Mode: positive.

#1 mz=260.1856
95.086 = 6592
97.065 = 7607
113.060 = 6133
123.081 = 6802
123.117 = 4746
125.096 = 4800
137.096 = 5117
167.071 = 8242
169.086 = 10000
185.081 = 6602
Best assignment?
Ion C13H26NO4+, likely [M+NH4]+ of C13H22O4; structure open. (p = 0.82). Retention time: 627 s.
Assigned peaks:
  95.086 C7H11+
  97.065 C6H9O+
  113.060 C6H9O2+
  123.081 C8H11O+
  123.117 C9H15+
  125.096 C8H13O+
  137.096 C9H13O+

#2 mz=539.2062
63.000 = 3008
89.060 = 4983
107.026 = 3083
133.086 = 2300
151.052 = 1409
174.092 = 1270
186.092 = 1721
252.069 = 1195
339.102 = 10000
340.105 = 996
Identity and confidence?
Fragments with one fitting formula: 89.060 C4H9O2+. Possible markers: 89.060 (polyethylene glycol unit). Retention time: 627 s.

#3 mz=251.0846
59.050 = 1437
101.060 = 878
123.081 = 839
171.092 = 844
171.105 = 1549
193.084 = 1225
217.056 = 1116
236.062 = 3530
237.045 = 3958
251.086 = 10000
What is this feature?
Tentative composition C12H15N2O2S+. (p = 0.90). Retention time: 627 s.
Assigned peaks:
  59.050 C3H7O+
  101.060 C5H9O2+
  123.081 C8H11O+
  217.056 C12H11NOS+•
  236.062 C11H12N2O2S+•
  251.086 C12H15N2O2S+ (precursor)

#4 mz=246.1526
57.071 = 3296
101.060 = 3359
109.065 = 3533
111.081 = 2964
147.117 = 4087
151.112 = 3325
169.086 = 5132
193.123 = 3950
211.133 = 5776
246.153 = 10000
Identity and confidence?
Tentative composition C12H24NO2S+. This spectrum alone may not be enough to confirm it. (p = 0.69). Retention time: 628 s.
Assigned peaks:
  57.071 C4H9+
  101.060 C5H9O2+
  109.065 C7H9O+
  111.081 C7H11O+
  147.117 C11H15+
  151.112 C10H15O+
  246.153 C12H24NO2S+ (precursor)

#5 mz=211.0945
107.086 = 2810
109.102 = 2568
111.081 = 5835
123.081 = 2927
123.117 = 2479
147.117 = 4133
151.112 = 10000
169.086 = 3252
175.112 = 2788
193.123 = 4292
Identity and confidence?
Tentative composition C9H16NaO4+. (p = 0.79). Retention time: 628 s.
Assigned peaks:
  107.086 C8H11+
  109.102 C8H13+
  111.081 C7H11O+
  123.081 C8H11O+
  169.086 C9H13O3+

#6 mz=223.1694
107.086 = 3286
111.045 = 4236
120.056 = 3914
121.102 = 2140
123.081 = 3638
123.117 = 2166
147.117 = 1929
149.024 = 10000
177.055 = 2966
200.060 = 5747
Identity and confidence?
Tentative composition C14H23O2+. (p = 0.78). Retention time: 629 s.
Structure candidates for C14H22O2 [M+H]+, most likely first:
  0.13 Kobusone, CC1(C)CC2C(=O)CCC3OC3(C)CCC21
  0.87 something else
Assigned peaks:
  107.086 C8H11+
  111.045 C6H7O2+
  121.102 C9H13+
  123.081 C8H11O+
  123.117 C9H15+
  147.117 C11H15+

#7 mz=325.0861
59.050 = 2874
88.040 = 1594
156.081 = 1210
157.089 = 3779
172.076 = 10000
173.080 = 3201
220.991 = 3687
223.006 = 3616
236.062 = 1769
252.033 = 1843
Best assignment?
Tentative composition C14H17N2O5S+. (p = 0.57). Retention time: 629 s.
Assigned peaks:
  59.050 C3H7O+
  88.040 C3H6NO2+
  156.081 C11H10N+
  157.089 C11H11N+•
  172.076 C11H10NO+
  223.006 C10H7O4S+
  236.062 C11H12N2O2S+•
  252.033 C11H10NO4S+

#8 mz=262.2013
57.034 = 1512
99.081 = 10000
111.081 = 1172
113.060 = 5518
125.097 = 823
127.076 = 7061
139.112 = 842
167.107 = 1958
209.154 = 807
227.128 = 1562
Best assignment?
Ion C13H28NO4+, likely [M+NH4]+ of C13H24O4; structure open. (p = 0.87). Retention time: 629 s.
Assigned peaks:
  57.034 C3H5O+
  99.081 C6H11O+
  111.081 C7H11O+
  113.060 C6H9O2+
  125.097 C8H13O+
  127.076 C7H11O2+
  139.112 C9H15O+
  167.107 C10H15O2+
  209.154 C13H21O2+

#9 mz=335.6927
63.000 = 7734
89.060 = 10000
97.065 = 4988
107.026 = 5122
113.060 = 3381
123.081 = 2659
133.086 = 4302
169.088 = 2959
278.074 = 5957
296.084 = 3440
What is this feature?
Fragments with one fitting formula: 123.081 C8H11O+, 113.060 C6H9O2+, 97.065 C6H9O+, 89.060 C4H9O2+. Possible markers: 89.060 (polyethylene glycol unit). Retention time: 629 s.

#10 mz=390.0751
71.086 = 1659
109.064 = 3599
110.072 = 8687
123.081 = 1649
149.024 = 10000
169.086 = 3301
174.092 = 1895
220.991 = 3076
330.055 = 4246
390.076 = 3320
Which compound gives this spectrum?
Mass differences fit C2H4O2 to 330.055. Fragments with one fitting formula: 123.081 C8H11O+, 110.072 C5H8N3+, 71.086 C5H11+. Possible markers: 110.072 (histidine immonium). Candidate ion formulas, none certain: C17H16N3O6S+ (score 0.11, explains 92%). Retention time: 630 s.

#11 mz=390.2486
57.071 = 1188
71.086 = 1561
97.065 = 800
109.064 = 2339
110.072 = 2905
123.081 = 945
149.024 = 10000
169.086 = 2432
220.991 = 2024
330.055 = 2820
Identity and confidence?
Fragments with one fitting formula: 123.081 C8H11O+, 110.072 C5H8N3+, 97.065 C6H9O+, 71.086 C5H11+, 57.071 C4H9+. Possible markers: 110.072 (histidine immonium). Retention time: 630 s.

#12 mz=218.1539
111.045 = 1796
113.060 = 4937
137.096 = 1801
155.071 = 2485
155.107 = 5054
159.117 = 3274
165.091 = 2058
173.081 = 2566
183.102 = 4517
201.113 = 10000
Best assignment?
Fragments with one fitting formula: 159.117 C12H15+. Retention time: 630 s.

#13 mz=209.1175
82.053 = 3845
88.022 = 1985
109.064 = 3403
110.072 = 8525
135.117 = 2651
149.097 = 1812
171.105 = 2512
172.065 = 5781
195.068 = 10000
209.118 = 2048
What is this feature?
Composition C12H17O3+; not identified further. Retention time: 630 s.

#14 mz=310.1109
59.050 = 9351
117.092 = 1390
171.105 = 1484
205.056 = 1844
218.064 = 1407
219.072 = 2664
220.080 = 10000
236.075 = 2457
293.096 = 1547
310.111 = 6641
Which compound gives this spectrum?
Tentative composition C15H20NO4S+. (p = 0.56). Retention time: 631 s.
Assigned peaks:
  59.050 C3H7O+
  117.092 C6H13O2+
  205.056 C11H11NOS+•
  218.064 C12H12NOS+
  219.072 C12H13NOS+•
  220.080 C12H14NOS+
  236.075 C12H14NO2S+
  310.111 C15H20NO4S+ (precursor)

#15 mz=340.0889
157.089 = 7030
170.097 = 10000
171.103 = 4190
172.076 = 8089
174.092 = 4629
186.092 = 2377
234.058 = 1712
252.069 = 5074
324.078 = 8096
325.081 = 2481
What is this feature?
Unknown. Retention time: 631 s.

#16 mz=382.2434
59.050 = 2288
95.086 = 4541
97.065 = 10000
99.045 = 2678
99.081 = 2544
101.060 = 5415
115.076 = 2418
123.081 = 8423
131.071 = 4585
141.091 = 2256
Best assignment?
Tentative composition C17H36NO8+. (p = 0.72). Retention time: 631 s.
Assigned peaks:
  59.050 C3H7O+
  95.086 C7H11+
  97.065 C6H9O+
  99.045 C5H7O2+
  99.081 C6H11O+
  101.060 C5H9O2+
  115.076 C6H11O2+
  123.081 C8H11O+
  131.071 C6H11O3+
  141.091 C8H13O2+

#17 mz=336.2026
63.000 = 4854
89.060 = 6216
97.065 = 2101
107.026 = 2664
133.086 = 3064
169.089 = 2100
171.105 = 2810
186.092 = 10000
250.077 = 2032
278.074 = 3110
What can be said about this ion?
Tentative composition C15H30NO7+. This spectrum alone may not be enough to confirm it. Much of the strong signal is not assigned to this ion. Retention time: 631 s.

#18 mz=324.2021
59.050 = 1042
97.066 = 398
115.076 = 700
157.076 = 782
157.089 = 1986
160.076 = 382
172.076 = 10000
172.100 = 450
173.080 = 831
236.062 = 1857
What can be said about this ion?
Tentative composition C14H30NO7+. This spectrum alone may not be enough to confirm it. (p = 0.77). Retention time: 631 s.
Assigned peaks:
  59.050 C3H7O+
  115.076 C6H11O2+
  157.089 C11H11N+•
  172.076 C11H10NO+

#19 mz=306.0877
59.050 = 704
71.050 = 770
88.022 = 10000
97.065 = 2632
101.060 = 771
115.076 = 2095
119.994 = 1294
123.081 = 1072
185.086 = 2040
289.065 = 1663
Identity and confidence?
Fragments with one fitting formula: 123.081 C8H11O+, 115.076 C6H11O2+, 101.060 C5H9O2+, 97.065 C6H9O+, 71.050 C4H7O+, 59.050 C3H7O+. Candidate ion formulas, none certain: C12H17N3NaO3S+ (score 0.11, explains 88%). Retention time: 631 s.

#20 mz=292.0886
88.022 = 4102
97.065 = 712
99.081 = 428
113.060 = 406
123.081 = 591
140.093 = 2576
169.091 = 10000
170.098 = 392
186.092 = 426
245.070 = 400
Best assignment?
No confident match or formula. Retention time: 631 s.

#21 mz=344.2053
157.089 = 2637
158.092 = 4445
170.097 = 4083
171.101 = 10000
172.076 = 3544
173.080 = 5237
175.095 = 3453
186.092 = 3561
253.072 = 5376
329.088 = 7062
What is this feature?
Not annotated. Retention time: 632 s.

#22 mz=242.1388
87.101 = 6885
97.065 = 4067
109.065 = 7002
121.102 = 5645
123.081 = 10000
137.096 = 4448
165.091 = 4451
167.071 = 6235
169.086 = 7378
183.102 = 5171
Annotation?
Tentative composition C12H20NO4+. (p = 0.88). Retention time: 632 s.
Assigned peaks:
  97.065 C6H9O+
  109.065 C7H9O+
  121.102 C9H13+
  123.081 C8H11O+
  137.096 C9H13O+
  165.091 C10H13O2+
  167.071 C9H11O3+
  169.086 C9H13O3+
  183.102 C10H15O3+

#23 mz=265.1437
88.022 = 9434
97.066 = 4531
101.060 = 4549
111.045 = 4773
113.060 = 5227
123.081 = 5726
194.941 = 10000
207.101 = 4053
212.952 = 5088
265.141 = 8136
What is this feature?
Fragments with one fitting formula: 123.081 C8H11O+, 113.060 C6H9O2+, 111.045 C6H7O2+, 101.060 C5H9O2+, 97.066 C6H9O+. Retention time: 632 s.

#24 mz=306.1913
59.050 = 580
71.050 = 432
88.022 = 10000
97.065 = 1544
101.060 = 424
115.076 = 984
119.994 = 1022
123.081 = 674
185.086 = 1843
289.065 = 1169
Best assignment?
Tentative composition C14H28NO6+. Much of the strong signal is not assigned to this ion. Retention time: 633 s.

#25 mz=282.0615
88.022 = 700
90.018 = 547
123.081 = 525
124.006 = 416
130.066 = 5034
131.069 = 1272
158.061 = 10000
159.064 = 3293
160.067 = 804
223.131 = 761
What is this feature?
Fragments with one fitting formula: 123.081 C8H11O+. Retention time: 633 s.

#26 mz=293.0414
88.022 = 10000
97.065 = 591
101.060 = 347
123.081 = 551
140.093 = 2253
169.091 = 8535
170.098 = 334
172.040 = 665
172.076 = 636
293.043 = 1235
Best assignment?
Fragments with one fitting formula: 123.081 C8H11O+, 97.065 C6H9O+. Retention time: 633 s.

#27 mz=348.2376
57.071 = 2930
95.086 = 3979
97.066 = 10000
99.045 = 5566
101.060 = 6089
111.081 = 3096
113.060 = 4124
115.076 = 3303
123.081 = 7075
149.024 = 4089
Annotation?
Candidate ion formulas, none certain: C17H34NO6+ (score 0.52, explains 92%). Under C17H34NO6+: fragment formulas: 149.024 C8H5O3+, 123.081 C8H11O+, 115.076 C6H11O2+, 113.060 C6H9O2+, 111.081 C7H11O+, 101.060 C5H9O2+, 99.045 C5H7O2+, 97.066 C6H9O+, 95.086 C7H11+, 57.071 C4H9+. Retention time: 634 s.

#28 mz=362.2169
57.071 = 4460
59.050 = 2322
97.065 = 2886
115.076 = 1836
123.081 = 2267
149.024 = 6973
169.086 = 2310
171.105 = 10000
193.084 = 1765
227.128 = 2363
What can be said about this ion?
Tentative composition C17H32NO7+. (p = 0.84). Retention time: 634 s.
Assigned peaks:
  57.071 C4H9+
  59.050 C3H7O+
  97.065 C6H9O+
  115.076 C6H11O2+
  123.081 C8H11O+
  149.024 C8H5O3+
  169.086 C9H13O3+
  227.128 C12H19O4+

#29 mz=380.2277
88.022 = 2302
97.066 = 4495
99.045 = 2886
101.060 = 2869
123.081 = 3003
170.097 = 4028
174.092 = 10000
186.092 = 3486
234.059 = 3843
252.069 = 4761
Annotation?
Tentative composition C17H34NO8+. (p = 0.53). Retention time: 634 s.
Assigned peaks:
  97.066 C6H9O+
  99.045 C5H7O2+
  101.060 C5H9O2+
  123.081 C8H11O+
  186.092 C12H12NO+

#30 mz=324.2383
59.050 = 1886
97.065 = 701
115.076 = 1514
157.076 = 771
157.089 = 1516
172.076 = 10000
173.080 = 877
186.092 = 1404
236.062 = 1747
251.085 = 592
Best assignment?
Fragments with one fitting formula: 115.076 C6H11O2+, 97.065 C6H9O+, 59.050 C3H7O+. Candidate ion formulas, none certain: C15H34NO6+ (score 0.26, explains 61%). Retention time: 634 s.

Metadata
Source given for the study: environmental samples
Study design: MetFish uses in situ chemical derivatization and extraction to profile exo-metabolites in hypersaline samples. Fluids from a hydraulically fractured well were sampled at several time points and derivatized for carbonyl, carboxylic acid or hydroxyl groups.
Method: amino acid targeted analysis
Material: fracking fluid
Data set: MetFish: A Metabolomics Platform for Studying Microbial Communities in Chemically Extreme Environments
